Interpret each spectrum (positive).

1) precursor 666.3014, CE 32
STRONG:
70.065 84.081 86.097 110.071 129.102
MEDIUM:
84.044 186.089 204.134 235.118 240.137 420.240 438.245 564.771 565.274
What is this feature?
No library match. No confident formula. Fragments with one fitting formula: 129.102 C6H13N2O+, 110.071 C5H8N3+, 86.097 C5H12N+, 84.081 C5H10N+, 84.044 C4H6NO+, 70.065 C4H8N+. Often a marker: 110.071 (histidine immonium), 86.097 (leucine or isoleucine immonium), 84.081 (lysine or pipecolate immonium); isomers are possible. The spectrum may be mixed. It comes off at 320 s.

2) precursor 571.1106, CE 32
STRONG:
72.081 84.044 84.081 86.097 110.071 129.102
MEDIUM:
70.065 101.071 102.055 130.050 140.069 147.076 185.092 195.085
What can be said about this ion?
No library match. No confident formula. Fragments with one fitting formula: 147.076 C5H11N2O3+, 130.050 C5H8NO3+, 129.102 C6H13N2O+, 110.071 C5H8N3+, 102.055 C4H8NO2+, 101.071 C4H9N2O+, 86.097 C5H12N+, 84.081 C5H10N+, 84.044 C4H6NO+, 72.081 C4H10N+, 70.065 C4H8N+. Often a marker: 110.071 (histidine immonium), 86.097 (leucine or isoleucine immonium), 84.081 (lysine or pipecolate immonium); isomers are possible. The spectrum may be mixed. It comes off at 321 s.

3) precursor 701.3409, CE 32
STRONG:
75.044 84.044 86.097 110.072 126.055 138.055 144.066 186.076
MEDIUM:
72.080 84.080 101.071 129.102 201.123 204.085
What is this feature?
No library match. No confident formula. Fragments with one fitting formula: 144.066 C6H10NO3+, 138.055 C7H8NO2+, 129.102 C6H13N2O+, 126.055 C6H8NO2+, 101.071 C4H9N2O+, 86.097 C5H12N+, 84.080 C5H10N+, 84.044 C4H6NO+, 75.044 C3H7O2+, 72.080 C4H10N+. Often a marker: 86.097 (leucine or isoleucine immonium), 84.080 (lysine or pipecolate immonium), 84.044 (glutamate or glutamine fragment); isomers are possible. It comes off at 321 s.

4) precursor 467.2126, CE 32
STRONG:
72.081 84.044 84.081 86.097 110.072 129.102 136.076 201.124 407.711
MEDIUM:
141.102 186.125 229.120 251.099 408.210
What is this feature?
Ion C21H31N4O8+, likely [M+H]+ of C21H30N4O8; structure open. This scan alone may not settle the call. Confidence 0.89. The spectrum may be mixed. It comes off at 323 s.
Annotated peaks: 251.099 C7H15N4O6+; 201.124 C9H17N2O3+; 141.102 C7H13N2O+; 136.076 C8H10NO+; 129.102 C6H13N2O+; 110.072 C5H8N3+; 86.097 C5H12N+; 84.081 C5H10N+; 84.044 C4H6NO+; 72.081 C4H10N+

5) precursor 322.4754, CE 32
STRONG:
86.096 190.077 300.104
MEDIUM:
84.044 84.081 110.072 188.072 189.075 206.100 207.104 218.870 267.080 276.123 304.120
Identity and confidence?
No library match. No confident formula. Fragments with one fitting formula: 86.096 C5H12N+, 84.081 C5H10N+, 84.044 C4H6NO+. Often a marker: 86.096 (leucine or isoleucine immonium), 84.081 (lysine or pipecolate immonium), 84.044 (glutamate or glutamine fragment); isomers are possible. The spectrum may be mixed. It comes off at 324 s.

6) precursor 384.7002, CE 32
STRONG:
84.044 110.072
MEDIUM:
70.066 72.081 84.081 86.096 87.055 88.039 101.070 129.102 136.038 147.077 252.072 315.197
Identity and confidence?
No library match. No confident formula. Fragments with one fitting formula: 129.102 C6H13N2O+, 110.072 C5H8N3+, 101.070 C4H9N2O+, 88.039 C3H6NO2+, 87.055 C3H7N2O+, 86.096 C5H12N+, 84.081 C5H10N+, 84.044 C4H6NO+, 72.081 C4H10N+, 70.066 C4H8N+. Often a marker: 110.072 (histidine immonium), 86.096 (leucine or isoleucine immonium), 84.081 (lysine or pipecolate immonium); isomers are possible. The spectrum may be mixed. It comes off at 325 s.

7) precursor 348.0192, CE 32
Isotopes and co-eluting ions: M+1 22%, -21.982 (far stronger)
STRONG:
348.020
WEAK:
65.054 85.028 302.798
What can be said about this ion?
Composition C11H11N5NaO3S2+; not identified further. Another ion of the same compound would help confirm this. It comes off at 325 s.

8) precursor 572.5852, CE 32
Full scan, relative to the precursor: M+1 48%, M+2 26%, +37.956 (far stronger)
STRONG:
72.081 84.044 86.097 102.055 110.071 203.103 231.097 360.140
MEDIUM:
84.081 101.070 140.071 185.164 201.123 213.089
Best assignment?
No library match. No confident formula. Fragments with one fitting formula: 140.071 C7H10NO2+, 110.071 C5H8N3+, 102.055 C4H8NO2+, 101.070 C4H9N2O+, 86.097 C5H12N+, 84.081 C5H10N+, 84.044 C4H6NO+, 72.081 C4H10N+. Often a marker: 110.071 (histidine immonium), 86.097 (leucine or isoleucine immonium), 84.081 (lysine or pipecolate immonium); isomers are possible. It comes off at 325 s.

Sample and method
MS platform: Thermo Q Exactive HF-X Orbitrap
Study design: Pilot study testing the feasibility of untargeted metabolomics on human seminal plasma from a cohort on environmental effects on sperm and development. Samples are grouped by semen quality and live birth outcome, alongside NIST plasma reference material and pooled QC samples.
Run type: pooled QC
This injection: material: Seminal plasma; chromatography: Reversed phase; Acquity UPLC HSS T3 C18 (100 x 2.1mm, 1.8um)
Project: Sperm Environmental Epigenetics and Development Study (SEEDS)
